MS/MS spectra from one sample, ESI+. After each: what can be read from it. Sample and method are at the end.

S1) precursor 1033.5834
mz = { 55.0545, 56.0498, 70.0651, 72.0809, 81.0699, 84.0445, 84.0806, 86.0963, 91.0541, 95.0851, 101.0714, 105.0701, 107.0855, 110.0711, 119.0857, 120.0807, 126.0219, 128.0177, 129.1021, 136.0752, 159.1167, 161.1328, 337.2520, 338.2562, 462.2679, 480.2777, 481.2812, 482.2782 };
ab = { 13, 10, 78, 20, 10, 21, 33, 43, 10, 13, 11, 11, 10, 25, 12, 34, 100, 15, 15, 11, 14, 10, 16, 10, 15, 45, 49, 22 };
Fragments with one fitting formula: 161.1328 C12H17+, 159.1167 C12H15+, 136.0752 C8H10NO+, 129.1021 C6H13N2O+, 120.0807 C8H10N+, 119.0857 C9H11+, 110.0711 C5H8N3+, 107.0855 C8H11+, 105.0701 C8H9+, 101.0714 C4H9N2O+, 95.0851 C7H11+, 91.0541 C7H7+, 86.0963 C5H12N+, 84.0806 C5H10N+, 84.0445 C4H6NO+, 81.0699 C6H9+, 72.0809 C4H10N+, 70.0651 C4H8N+, 56.0498 C3H6N+, 55.0545 C4H7+. No confident formula. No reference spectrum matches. Observed at 307 s.

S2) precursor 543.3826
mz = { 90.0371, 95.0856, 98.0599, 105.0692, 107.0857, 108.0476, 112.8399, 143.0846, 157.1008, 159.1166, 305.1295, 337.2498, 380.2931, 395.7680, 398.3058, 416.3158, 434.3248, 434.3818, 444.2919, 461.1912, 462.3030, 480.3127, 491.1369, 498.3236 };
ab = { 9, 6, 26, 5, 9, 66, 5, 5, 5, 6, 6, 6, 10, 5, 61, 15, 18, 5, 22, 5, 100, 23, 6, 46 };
Ion C29H55N2O5S+, likely [M+NH4]+ of C29H51NO5S; structure open. Confidence 0.80. Observed at 307 s.
Assigned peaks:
498.3236 = C27H48NO5S+
480.3127 = C27H46NO4S+
462.3030 = C27H44NO3S+
444.2919 = C27H42NO2S+
434.3248 = C26H44NO4+
416.3158 = C26H42NO3+
398.3058 = C26H40NO2+
380.2931 = C26H38NO+
159.1166 = C12H15+
157.1008 = C12H13+
143.0846 = C11H11+
108.0476 = C3H10NOS+
107.0857 = C8H11+
105.0692 = C8H9+
98.0599 = C5H8NO+
95.0856 = C7H11+
90.0371 = C3H8NS+

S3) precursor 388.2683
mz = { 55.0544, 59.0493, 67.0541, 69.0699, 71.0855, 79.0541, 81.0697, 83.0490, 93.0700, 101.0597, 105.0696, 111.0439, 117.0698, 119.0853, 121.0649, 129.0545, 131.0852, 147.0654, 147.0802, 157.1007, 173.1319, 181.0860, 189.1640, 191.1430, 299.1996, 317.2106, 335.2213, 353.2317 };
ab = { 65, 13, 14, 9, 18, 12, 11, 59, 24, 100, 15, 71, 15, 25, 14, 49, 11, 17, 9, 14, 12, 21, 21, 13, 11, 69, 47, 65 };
[M+NH4]+ of C20H34O6; best candidate, uncertain: 6-keto-PGF1a, CCCCCC(O)C=CC1C(O)CC(O)C1CC(=O)CCCCC(=O)O. Likely class: Fatty Acyls. Confidence 0.61. Observed at 307 s.
Assigned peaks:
353.2317 = C20H33O5+
335.2213 = C20H31O4+
317.2106 = C20H29O3+
299.1996 = C20H27O2+
191.1430 = C13H19O+
189.1640 = C14H21+
181.0860 = C10H13O3+
173.1319 = C13H17+
157.1007 = C12H13+
147.0802 = C10H11O+
147.0654 = C6H11O4+
131.0852 = C10H11+
129.0545 = C6H9O3+
121.0649 = C8H9O+
119.0853 = C9H11+
117.0698 = C9H9+
111.0439 = C6H7O2+
105.0696 = C8H9+
101.0597 = C5H9O2+
93.0700 = C7H9+
83.0490 = C5H7O+
81.0697 = C6H9+
79.0541 = C6H7+
71.0855 = C5H11+
69.0699 = C5H9+
67.0541 = C5H7+
59.0493 = C3H7O+
55.0544 = C4H7+
Ranked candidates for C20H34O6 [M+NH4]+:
6-keto-PGF1a, CCCCCC(O)C=CC1C(O)CC(O)C1CC(=O)CCCCC(=O)O (0.61)
CCCCCC(O)C=CC1C(O)CC2OC(C(O)CCCC(=O)O)CC21 (0.05)
CCCCCC=CCC(O)C=CC(O)C1CC(O)C(CCCC(=O)O)O1 (0.04)
something else (0.30)

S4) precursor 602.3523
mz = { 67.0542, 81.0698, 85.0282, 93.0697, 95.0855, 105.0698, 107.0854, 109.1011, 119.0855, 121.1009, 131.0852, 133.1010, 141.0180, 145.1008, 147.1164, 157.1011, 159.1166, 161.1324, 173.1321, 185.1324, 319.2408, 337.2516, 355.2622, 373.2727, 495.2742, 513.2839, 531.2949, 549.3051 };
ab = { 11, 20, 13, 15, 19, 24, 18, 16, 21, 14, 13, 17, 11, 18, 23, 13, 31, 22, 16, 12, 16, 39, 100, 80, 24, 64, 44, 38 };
The ion is C30H52NO11+. Likely class: Steroids and steroid derivatives. Confidence 0.99. Observed at 308 s.
Assigned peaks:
549.3051 = C30H45O9+
531.2949 = C30H43O8+
513.2839 = C30H41O7+
373.2727 = C24H37O3+
319.2408 = C24H31+
185.1324 = C14H17+
173.1321 = C13H17+
161.1324 = C12H17+
159.1166 = C12H15+
157.1011 = C12H13+
147.1164 = C11H15+
145.1008 = C11H13+
141.0180 = C6H5O4+
133.1010 = C10H13+
131.0852 = C10H11+
121.1009 = C9H13+
119.0855 = C9H11+
109.1011 = C8H13+
107.0854 = C8H11+
105.0698 = C8H9+
95.0855 = C7H11+
93.0697 = C7H9+
85.0282 = C4H5O2+
81.0698 = C6H9+
67.0542 = C5H7+

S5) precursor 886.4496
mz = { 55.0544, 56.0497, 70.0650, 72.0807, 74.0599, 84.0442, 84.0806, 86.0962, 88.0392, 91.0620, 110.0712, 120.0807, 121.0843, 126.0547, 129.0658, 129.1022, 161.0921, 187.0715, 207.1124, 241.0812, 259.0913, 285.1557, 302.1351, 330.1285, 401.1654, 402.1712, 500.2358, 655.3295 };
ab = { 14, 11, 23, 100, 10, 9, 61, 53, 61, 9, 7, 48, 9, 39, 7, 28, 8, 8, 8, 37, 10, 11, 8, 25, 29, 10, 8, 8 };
Best ion formula, uncertain: C50H60N7O8+. Confidence 0.55. Observed at 310 s.
Assigned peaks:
500.2358 = C38H30N+
285.1557 = C12H21N4O4+
259.0913 = C10H15N2O6+
241.0812 = C10H13N2O5+
207.1124 = C11H15N2O2+
161.0921 = C6H13N2O3+
129.1022 = C6H13N2O+
129.0658 = C5H9N2O2+
126.0547 = C6H8NO2+
120.0807 = C8H10N+
110.0712 = C5H8N3+
88.0392 = C3H6NO2+
86.0962 = C5H12N+
84.0806 = C5H10N+
84.0442 = C4H6NO+
74.0599 = C3H8NO+
72.0807 = C4H10N+
70.0650 = C4H8N+
56.0497 = C3H6N+
55.0544 = C4H7+

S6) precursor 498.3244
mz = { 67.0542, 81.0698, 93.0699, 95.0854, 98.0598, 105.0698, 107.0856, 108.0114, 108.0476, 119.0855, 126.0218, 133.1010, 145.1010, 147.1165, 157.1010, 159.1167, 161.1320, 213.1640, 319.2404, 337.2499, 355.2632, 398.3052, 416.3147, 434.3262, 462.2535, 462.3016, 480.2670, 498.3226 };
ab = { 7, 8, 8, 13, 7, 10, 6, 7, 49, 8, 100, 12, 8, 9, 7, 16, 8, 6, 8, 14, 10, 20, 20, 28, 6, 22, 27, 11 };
Ion C27H48NO5S+, likely [M+H]+ of C27H47NO5S; structure open. Confidence 0.87. Observed at 310 s.
Assigned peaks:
498.3226 = precursor
462.3016 = C27H44NO3S+
434.3262 = C26H44NO4+
416.3147 = C26H42NO3+
398.3052 = C26H40NO2+
355.2632 = C24H35O2+
319.2404 = C24H31+
213.1640 = C16H21+
161.1320 = C12H17+
159.1167 = C12H15+
157.1010 = C12H13+
147.1165 = C11H15+
145.1010 = C11H13+
133.1010 = C10H13+
126.0218 = C2H8NO3S+
119.0855 = C9H11+
108.0476 = C3H10NOS+
108.0114 = C2H6NO2S+
107.0856 = C8H11+
105.0698 = C8H9+
98.0598 = C5H8NO+
95.0854 = C7H11+
93.0699 = C7H9+
81.0698 = C6H9+
67.0542 = C5H7+
Ranked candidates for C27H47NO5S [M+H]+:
CC(CCC(=O)NCCS(C)=O)C1CCC2C3C(O)C(O)C4CC(O)CCC4(C)C3CCC12C (in silico) (0.17)
CC(CCC(=O)NCCS(C)=O)C1CCC2C3C(O)CC4CC(O)CCC4(C)C3CC(O)C12C (0.05)
something else (0.78)

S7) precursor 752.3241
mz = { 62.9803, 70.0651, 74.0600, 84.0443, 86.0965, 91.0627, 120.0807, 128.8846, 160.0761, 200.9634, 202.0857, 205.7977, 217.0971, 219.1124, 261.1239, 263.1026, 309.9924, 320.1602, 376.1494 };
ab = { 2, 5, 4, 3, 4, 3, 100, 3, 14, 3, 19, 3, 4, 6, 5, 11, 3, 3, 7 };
Best ion formula, uncertain: C36H46N7O11+. Likely class: Polypeptides. Confidence 0.90. Observed at 311 s.
Assigned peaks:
376.1494 = C18H22N3O6+
261.1239 = C14H17N2O3+
219.1124 = C12H15N2O2+
202.0857 = C12H12NO2+
160.0761 = C10H10NO+
120.0807 = C8H10N+
70.0651 = C4H8N+

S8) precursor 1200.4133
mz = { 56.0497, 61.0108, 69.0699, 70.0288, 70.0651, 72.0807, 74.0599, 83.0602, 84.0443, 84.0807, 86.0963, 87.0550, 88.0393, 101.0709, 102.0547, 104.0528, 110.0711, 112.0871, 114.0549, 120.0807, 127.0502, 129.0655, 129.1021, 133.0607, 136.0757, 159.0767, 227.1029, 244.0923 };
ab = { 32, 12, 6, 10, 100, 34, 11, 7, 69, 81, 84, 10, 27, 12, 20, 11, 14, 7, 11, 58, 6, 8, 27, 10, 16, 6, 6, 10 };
Fragments with one fitting formula: 159.0767 C6H11N2O3+, 136.0757 C8H10NO+, 129.1021 C6H13N2O+, 129.0655 C5H9N2O2+, 127.0502 C5H7N2O2+, 120.0807 C8H10N+, 114.0549 C5H8NO2+, 112.0871 C5H10N3+, 110.0711 C5H8N3+, 102.0547 C4H8NO2+, 101.0709 C4H9N2O+, 88.0393 C3H6NO2+, 87.0550 C3H7N2O+, 86.0963 C5H12N+, 84.0807 C5H10N+, 84.0443 C4H6NO+, 83.0602 C4H7N2+, 74.0599 C3H8NO+, 72.0807 C4H10N+, 70.0651 C4H8N+, 70.0288 C3H4NO+, 69.0699 C5H9+, 56.0497 C3H6N+. No confident formula. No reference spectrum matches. Observed at 312 s.

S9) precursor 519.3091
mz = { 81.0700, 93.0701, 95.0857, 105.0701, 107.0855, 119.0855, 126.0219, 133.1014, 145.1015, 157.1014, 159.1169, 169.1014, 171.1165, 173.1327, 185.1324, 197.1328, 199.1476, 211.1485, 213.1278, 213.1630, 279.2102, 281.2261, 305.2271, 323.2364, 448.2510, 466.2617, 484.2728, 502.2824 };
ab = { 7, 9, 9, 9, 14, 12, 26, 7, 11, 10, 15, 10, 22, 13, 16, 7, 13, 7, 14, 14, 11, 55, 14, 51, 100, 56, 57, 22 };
Likely CC(CC(=O)NCCS(=O)(=O)O)C1CCC2C3C(O)CC4CC(O)CCC4(C)C3CC(O)C12C or a close isomer (C25H43NO7S, [M+NH4]+). Confidence 0.87. Observed at 314 s.
Assigned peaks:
502.2824 = C25H44NO7S+
484.2728 = C25H42NO6S+
466.2617 = C25H40NO5S+
448.2510 = C25H38NO4S+
305.2271 = C23H29+
281.2261 = C21H29+
213.1630 = C16H21+
213.1278 = C15H17O+
211.1485 = C16H19+
199.1476 = C15H19+
197.1328 = C15H17+
185.1324 = C14H17+
173.1327 = C13H17+
171.1165 = C13H15+
169.1014 = C13H13+
159.1169 = C12H15+
157.1014 = C12H13+
145.1015 = C11H13+
133.1014 = C10H13+
126.0219 = C2H8NO3S+
119.0855 = C9H11+
107.0855 = C8H11+
105.0701 = C8H9+
95.0857 = C7H11+
93.0701 = C7H9+
81.0700 = C6H9+
Ranked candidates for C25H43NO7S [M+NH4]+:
CC(CC(=O)NCCS(=O)(=O)O)C1CCC2C3C(O)CC4CC(O)CCC4(C)C3CC(O)C12C (0.48)
CC12CCC(O)CC1CC(O)C1C2CC(O)C2(C)C(CCCC(=O)NCCS(=O)(=O)O)CCC12 (0.12)
something else (0.40)

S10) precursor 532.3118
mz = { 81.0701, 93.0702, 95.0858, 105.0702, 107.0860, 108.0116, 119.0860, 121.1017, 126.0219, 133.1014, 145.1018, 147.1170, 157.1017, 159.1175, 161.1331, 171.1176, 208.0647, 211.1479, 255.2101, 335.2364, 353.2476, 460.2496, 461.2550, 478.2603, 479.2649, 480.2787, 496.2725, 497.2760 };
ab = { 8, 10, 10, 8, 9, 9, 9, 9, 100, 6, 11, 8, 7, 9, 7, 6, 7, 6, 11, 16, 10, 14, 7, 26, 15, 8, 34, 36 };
Ion C26H47N2O7S+, likely [M+NH4]+ of C26H43NO7S; structure open. Likely class: Steroids and steroid derivatives. What was isolated is the M+1 isotope of that ion. Confidence 0.90. Observed at 315 s.

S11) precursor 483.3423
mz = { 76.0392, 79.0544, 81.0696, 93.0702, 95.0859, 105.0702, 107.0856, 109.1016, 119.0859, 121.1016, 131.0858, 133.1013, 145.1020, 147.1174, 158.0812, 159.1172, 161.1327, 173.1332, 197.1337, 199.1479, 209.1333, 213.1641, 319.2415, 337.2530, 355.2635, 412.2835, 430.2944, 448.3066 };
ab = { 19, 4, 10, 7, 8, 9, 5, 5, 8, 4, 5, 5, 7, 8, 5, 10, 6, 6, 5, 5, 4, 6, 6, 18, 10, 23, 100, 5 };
Likely glycohyocholic acid, CC(CCC(=O)NCC(=O)O)C1CCC2C3C(O)C(O)C4CC(O)CCC4(C)C3CCC12C or a close isomer (C26H43NO6, [M+NH4]+). Confidence 0.80. Observed at 315 s.
Assigned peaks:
448.3066 = C26H42NO5+
430.2944 = C26H40NO4+
412.2835 = C26H38NO3+
355.2635 = C24H35O2+
337.2530 = C24H33O+
319.2415 = C24H31+
213.1641 = C16H21+
199.1479 = C15H19+
173.1332 = C13H17+
161.1327 = C12H17+
159.1172 = C12H15+
158.0812 = C7H12NO3+
147.1174 = C11H15+
133.1013 = C10H13+
131.0858 = C10H11+
119.0859 = C9H11+
109.1016 = C8H13+
107.0856 = C8H11+
105.0702 = C8H9+
95.0859 = C7H11+
93.0702 = C7H9+
81.0696 = C6H9+
79.0544 = C6H7+
76.0392 = C2H6NO2+
Ranked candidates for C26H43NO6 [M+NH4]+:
glycohyocholic acid, CC(CCC(=O)NCC(=O)O)C1CCC2C3C(O)C(O)C4CC(O)CCC4(C)C3CCC12C (0.43)
CC(CCC(=O)NCC(=O)O)C1CCC2C3(O)CCC4CC(O)CCC4(C)C3CC(O)C12C (0.06)
CC(CCC(=O)NCC(=O)O)C1CCC2C3CC(O)C4(O)CC(O)CCC4(C)C3CCC12C (0.05)
something else (0.46)

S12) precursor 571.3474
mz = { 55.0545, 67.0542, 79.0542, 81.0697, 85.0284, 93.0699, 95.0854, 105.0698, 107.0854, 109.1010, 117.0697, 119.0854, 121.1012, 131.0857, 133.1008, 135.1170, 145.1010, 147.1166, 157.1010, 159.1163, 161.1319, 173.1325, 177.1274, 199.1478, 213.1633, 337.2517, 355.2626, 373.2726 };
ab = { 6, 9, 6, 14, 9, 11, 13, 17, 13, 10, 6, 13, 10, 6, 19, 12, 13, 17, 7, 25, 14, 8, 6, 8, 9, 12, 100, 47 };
Ion C30H51O10+, likely [M+H]+ of C30H50O10; structure open. Likely class: Steroids and steroid derivatives. Confidence 0.94. Observed at 317 s.
Assigned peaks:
373.2726 = C24H37O3+
213.1633 = C16H21+
199.1478 = C15H19+
177.1274 = C12H17O+
173.1325 = C13H17+
161.1319 = C12H17+
159.1163 = C12H15+
157.1010 = C12H13+
147.1166 = C11H15+
145.1010 = C11H13+
135.1170 = C10H15+
133.1008 = C10H13+
131.0857 = C10H11+
121.1012 = C9H13+
119.0854 = C9H11+
117.0697 = C9H9+
109.1010 = C8H13+
107.0854 = C8H11+
105.0698 = C8H9+
95.0854 = C7H11+
93.0699 = C7H9+
85.0284 = C4H5O2+
81.0697 = C6H9+
79.0542 = C6H7+
67.0542 = C5H7+
55.0545 = C4H7+
Ranked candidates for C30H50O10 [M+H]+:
CC(CCC(=O)O)C1CCC2C3C(O)C(O)C4CC(OC5OC(CO)C(O)C(O)C5O)CCC4(C)C3CCC12C (0.10)
CC(CCC(=O)O)C1CCC2C3C(O)C(OC4OC(CO)C(O)C(O)C4O)C4CC(O)CCC4(C)C3CCC12C (in silico) (0.06)
something else (0.84)

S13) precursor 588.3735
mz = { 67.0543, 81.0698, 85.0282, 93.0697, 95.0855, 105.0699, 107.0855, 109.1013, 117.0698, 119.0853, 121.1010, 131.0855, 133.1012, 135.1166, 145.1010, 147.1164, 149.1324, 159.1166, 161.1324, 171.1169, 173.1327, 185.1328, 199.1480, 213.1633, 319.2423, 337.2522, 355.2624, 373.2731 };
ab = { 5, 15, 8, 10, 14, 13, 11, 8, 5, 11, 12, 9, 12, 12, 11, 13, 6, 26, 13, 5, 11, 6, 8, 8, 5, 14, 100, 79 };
Ion C30H54NO10+, likely [M+NH4]+ of C30H50O10; structure open. Much of the strong signal is not assigned to this ion. Observed at 317 s.

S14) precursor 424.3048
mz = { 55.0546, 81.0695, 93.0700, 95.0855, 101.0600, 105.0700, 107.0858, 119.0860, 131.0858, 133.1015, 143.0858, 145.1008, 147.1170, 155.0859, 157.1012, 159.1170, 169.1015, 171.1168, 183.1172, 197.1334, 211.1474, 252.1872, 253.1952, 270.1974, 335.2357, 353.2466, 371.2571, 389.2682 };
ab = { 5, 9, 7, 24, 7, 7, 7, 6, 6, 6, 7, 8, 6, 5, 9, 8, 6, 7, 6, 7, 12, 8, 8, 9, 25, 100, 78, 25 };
Likely CC(CCC(=O)O)C1CCC2C3C(=O)C(O)C4CC(O)CCC4(C)C3CCC12C or a close isomer (C24H38O5, [M+NH4]+). Confidence 0.72. Observed at 318 s.
Assigned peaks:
389.2682 = C24H37O4+
371.2571 = C24H35O3+
353.2466 = C24H33O2+
335.2357 = C24H31O+
211.1474 = C16H19+
183.1172 = C14H15+
171.1168 = C13H15+
169.1015 = C13H13+
159.1170 = C12H15+
157.1012 = C12H13+
155.0859 = C12H11+
147.1170 = C11H15+
145.1008 = C11H13+
143.0858 = C11H11+
133.1015 = C10H13+
131.0858 = C10H11+
119.0860 = C9H11+
107.0858 = C8H11+
105.0700 = C8H9+
101.0600 = C5H9O2+
95.0855 = C7H11+
93.0700 = C7H9+
81.0695 = C6H9+
55.0546 = C4H7+
Ranked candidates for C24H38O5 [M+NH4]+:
CC(CCC(=O)O)C1CCC2C3C(=O)C(O)C4CC(O)CCC4(C)C3CCC12C (0.14)
something else (0.86)

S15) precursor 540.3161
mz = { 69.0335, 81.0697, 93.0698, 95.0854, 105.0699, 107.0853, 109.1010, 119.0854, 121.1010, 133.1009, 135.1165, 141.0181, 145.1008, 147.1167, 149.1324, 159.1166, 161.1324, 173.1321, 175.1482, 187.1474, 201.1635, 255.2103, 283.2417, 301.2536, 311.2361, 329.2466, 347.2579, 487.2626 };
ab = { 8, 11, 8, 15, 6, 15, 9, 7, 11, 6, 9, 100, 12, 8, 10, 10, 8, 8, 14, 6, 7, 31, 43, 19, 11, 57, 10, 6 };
Ion C28H46NO9+, likely [M+NH4]+ of C28H42O9; structure open. Confidence 0.85. Observed at 318 s.
Assigned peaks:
347.2579 = C22H35O3+
329.2466 = C22H33O2+
311.2361 = C22H31O+
283.2417 = C21H31+
255.2103 = C19H27+
201.1635 = C15H21+
187.1474 = C14H19+
175.1482 = C13H19+
173.1321 = C13H17+
161.1324 = C12H17+
159.1166 = C12H15+
149.1324 = C11H17+
147.1167 = C11H15+
145.1008 = C11H13+
141.0181 = C6H5O4+
135.1165 = C10H15+
133.1009 = C10H13+
121.1010 = C9H13+
119.0854 = C9H11+
109.1010 = C8H13+
107.0853 = C8H11+
105.0699 = C8H9+
95.0854 = C7H11+
93.0698 = C7H9+
81.0697 = C6H9+
69.0335 = C4H5O+

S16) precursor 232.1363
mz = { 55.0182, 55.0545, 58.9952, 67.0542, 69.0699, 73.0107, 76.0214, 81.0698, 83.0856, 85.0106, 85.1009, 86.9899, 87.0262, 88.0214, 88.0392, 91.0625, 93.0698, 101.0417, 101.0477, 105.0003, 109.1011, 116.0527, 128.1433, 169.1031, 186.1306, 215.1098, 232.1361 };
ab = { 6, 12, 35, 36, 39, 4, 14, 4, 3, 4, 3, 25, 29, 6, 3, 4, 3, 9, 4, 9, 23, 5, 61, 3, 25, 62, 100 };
[M+H]+ of C11H21NO2S, probably 2-heptyl-1,3-thiazolidine-4-carboxylic acid, CCCCCCCC1NC(C(=O)O)CS1. Confidence 0.71. Observed at 319 s.
Assigned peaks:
232.1361 = precursor
215.1098 = C11H19O2S+
186.1306 = C10H20NS+
128.1433 = C8H18N+
116.0527 = C5H10NS+
109.1011 = C8H13+
105.0003 = C3H5O2S+
101.0417 = C5H9S+
93.0698 = C7H9+
88.0392 = C3H6NO2+
88.0214 = C3H6NS+
87.0262 = C4H7S+
86.9899 = C3H3OS+
85.1009 = C6H13+ (piece *CCCCCC)
85.0106 = C4H5S+
83.0856 = C6H11+
81.0698 = C6H9+
76.0214 = C2H6NS+
73.0107 = C3H5S+
69.0699 = C5H9+
67.0542 = C5H7+
58.9952 = C2H3S+
55.0545 = C4H7+
55.0182 = C3H3O+
Ranked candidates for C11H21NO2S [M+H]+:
2-heptyl-1,3-thiazolidine-4-carboxylic acid, CCCCCCCC1NC(C(=O)O)CS1 (0.71)
2-heptan-3-yl-1,3-thiazolidine-4-carboxylic acid, CCCCC(CC)C1NC(C(=O)O)CS1 (0.03)
something else (0.26)

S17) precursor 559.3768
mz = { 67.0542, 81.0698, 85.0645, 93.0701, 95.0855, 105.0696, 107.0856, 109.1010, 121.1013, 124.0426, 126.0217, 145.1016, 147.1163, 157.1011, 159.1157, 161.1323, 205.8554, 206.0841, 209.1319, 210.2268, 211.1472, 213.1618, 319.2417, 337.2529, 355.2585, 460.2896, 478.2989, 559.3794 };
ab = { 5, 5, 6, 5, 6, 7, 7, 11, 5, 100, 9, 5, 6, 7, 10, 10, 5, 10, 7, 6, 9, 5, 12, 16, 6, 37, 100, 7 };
Best ion formula, uncertain: C29H55N2O6S+. Confidence 0.59. Observed at 320 s.
Assigned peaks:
559.3794 = precursor
478.2989 = C27H44NO4S+
355.2585 = C19H35N2O4+
319.2417 = C16H35N2O2S+
211.1472 = C16H19+
206.0841 = C8H16NO3S+
161.1323 = C12H17+
159.1157 = C12H15+
157.1011 = C12H13+
147.1163 = C11H15+
145.1016 = C11H13+
126.0217 = C2H8NO3S+
124.0426 = C3H10NO2S+
121.1013 = C9H13+
109.1010 = C8H13+
107.0856 = C8H11+
105.0696 = C8H9+
95.0855 = C7H11+
93.0701 = C7H9+
85.0645 = C5H9O+
81.0698 = C6H9+
67.0542 = C5H7+

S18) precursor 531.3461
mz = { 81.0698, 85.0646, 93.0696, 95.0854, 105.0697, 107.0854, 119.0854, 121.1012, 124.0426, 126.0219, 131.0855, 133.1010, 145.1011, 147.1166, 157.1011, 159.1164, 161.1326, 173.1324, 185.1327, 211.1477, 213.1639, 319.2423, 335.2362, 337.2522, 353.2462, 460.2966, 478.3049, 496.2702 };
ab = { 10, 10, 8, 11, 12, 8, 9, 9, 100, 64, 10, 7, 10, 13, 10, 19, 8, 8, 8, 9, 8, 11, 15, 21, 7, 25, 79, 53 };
Tentatively CC(CCC(=O)NCCS(C)(=O)=O)C1CCC2C3C(O)CC4CC(O)CCC4(C)C3CC(O)C12C or a related isomer (C27H47NO6S, [M+NH4]+). Confidence 0.51. Observed at 320 s.
Assigned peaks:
319.2423 = C24H31+
213.1639 = C16H21+
211.1477 = C16H19+
185.1327 = C14H17+
173.1324 = C13H17+
161.1326 = C12H17+
159.1164 = C12H15+
157.1011 = C12H13+
147.1166 = C11H15+
145.1011 = C11H13+
133.1010 = C10H13+
131.0855 = C10H11+
126.0219 = C2H8NO3S+
124.0426 = C3H10NO2S+
121.1012 = C9H13+
119.0854 = C9H11+
107.0854 = C8H11+
105.0697 = C8H9+
95.0854 = C7H11+
93.0696 = C7H9+
85.0646 = C5H9O+
81.0698 = C6H9+
Ranked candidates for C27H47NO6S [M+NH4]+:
CC(CCC(=O)NCCS(C)(=O)=O)C1CCC2C3C(O)CC4CC(O)CCC4(C)C3CC(O)C12C (0.15)
CC(CCC(=O)NCCS(=O)(=O)O)C1CCC2C3C(CCC12C)C1(C)CCC(O)CC1CC3(C)O (0.07)
CC(CCC(=O)NCCS(C)(=O)=O)C1CCC2C3C(O)C(O)C4CC(O)CCC4(C)C3CCC12C (in silico) (0.04)
something else (0.74)

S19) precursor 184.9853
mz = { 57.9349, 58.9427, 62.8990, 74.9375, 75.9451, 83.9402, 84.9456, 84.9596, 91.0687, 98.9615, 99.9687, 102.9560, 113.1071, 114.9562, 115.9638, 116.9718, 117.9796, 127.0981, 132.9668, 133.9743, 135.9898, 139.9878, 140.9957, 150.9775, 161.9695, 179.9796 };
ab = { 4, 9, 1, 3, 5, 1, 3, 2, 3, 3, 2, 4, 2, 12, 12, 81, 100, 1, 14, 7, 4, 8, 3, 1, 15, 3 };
Likely inorganic or metal-containing ion. Confidence 0.80. Observed at 320 s.

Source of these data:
Organism: Mus musculus
Mass spectrometer: Q Exactive
Study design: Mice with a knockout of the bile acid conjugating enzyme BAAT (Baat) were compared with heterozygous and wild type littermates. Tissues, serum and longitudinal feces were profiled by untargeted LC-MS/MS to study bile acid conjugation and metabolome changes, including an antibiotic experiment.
Material: ileum
Extract: 70% methanol
Genotype: Baat knockout
Project: BAAT knockout mouse metabolome
Tags: Mouse, bile acid, BAAT
